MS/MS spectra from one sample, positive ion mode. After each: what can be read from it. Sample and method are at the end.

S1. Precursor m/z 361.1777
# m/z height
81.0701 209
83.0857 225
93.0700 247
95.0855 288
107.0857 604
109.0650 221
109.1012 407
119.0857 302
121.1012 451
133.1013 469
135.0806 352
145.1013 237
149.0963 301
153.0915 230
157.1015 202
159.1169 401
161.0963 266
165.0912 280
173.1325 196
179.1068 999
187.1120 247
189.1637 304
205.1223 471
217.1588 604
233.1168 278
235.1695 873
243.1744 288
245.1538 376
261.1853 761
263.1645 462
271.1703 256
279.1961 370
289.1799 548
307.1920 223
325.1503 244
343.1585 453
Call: Ion formula probably C18H30ClO5+. Another ion of the same compound would help confirm this. (p = 0.70). Elutes at 8.6 min.
Fragment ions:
  81.0701 C6H9+
  83.0857 C6H11+
  93.0700 C7H9+
  95.0855 C7H11+
  107.0857 C8H11+
  109.0650 C7H9O+
  109.1012 C8H13+
  119.0857 C9H11+
  135.0806 C9H11O+
  149.0963 C10H13O+
  153.0915 C9H13O2+
  157.1015 C12H13+
  159.1169 C12H15+
  161.0963 C11H13O+
  165.0912 C10H13O2+
  173.1325 C13H17+
  179.1068 C11H15O2+
  187.1120 C13H15O+
  189.1637 C14H21+
  217.1588 C15H21O+
  235.1695 C15H23O2+
  243.1744 C17H23O+
  245.1538 C16H21O2+
  261.1853 C17H25O2+
  263.1645 C16H23O3+
  271.1703 C18H23O2+
  279.1961 C17H27O3+
  289.1799 C18H25O3+

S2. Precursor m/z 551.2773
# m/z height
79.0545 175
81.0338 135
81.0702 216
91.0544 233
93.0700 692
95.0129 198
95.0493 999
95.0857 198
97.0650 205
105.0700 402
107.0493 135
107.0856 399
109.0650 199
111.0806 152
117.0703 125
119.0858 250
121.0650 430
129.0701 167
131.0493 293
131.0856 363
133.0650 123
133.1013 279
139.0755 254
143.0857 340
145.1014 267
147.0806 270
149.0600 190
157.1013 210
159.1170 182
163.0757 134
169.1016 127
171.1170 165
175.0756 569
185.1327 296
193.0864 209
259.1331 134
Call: By mass alone: 171.1170 C13H15+, 169.1016 C13H13+, 159.1170 C12H15+, 157.1013 C12H13+, 143.0857 C11H11+, 139.0755 C8H11O2+, 131.0856 C10H11+, 129.0701 C10H9+, 121.0650 C8H9O+, 119.0858 C9H11+, 117.0703 C9H9+, 111.0806 C7H11O+, 109.0650 C7H9O+, 107.0856 C8H11+, 107.0493 C7H7O+, 105.0700 C8H9+, 97.0650 C6H9O+, 95.0857 C7H11+, 95.0493 C6H7O+, 95.0129 C5H3O2+, 93.0700 C7H9+, 91.0544 C7H7+, 81.0702 C6H9+, 81.0338 C5H5O+, 79.0545 C6H7+. Tentative formulas, best first: C29H44O8P+ (100% of fragment height). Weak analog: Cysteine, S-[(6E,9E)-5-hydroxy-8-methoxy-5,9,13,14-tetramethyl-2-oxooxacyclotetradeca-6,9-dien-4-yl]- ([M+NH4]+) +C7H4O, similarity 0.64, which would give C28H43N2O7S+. Elutes at 8.7 min.

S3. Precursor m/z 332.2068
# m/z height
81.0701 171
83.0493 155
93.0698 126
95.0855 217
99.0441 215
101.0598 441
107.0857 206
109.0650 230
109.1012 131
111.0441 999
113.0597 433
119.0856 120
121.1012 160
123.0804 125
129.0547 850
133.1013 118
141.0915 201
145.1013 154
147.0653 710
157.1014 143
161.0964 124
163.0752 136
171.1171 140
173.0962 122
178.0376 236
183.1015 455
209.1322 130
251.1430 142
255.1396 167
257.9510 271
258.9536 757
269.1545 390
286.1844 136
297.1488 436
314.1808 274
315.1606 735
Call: Ion C16H30NO6+, likely [M+NH4]+ of C16H26O6; structure open. (p = 0.82). Elutes at 8.6 min.
Fragment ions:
  81.0701 C6H9+
  83.0493 C5H7O+
  93.0698 C7H9+
  95.0855 C7H11+
  99.0441 C5H7O2+
  101.0598 C5H9O2+
  107.0857 C8H11+
  109.0650 C7H9O+
  109.1012 C8H13+
  111.0441 C6H7O2+
  113.0597 C6H9O2+
  119.0856 C9H11+
  123.0804 C8H11O+
  129.0547 C6H9O3+
  141.0915 C8H13O2+
  147.0653 C6H11O4+
  157.1014 C12H13+
  161.0964 C11H13O+
  163.0752 C10H11O2+
  171.1171 C13H15+
  173.0962 C12H13O+
  183.1015 C10H15O3+

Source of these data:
Source given for the study: Ocean Environmental Samples
MS platform: Q Exactive
Sample metadata: method: Q Exactive
Project: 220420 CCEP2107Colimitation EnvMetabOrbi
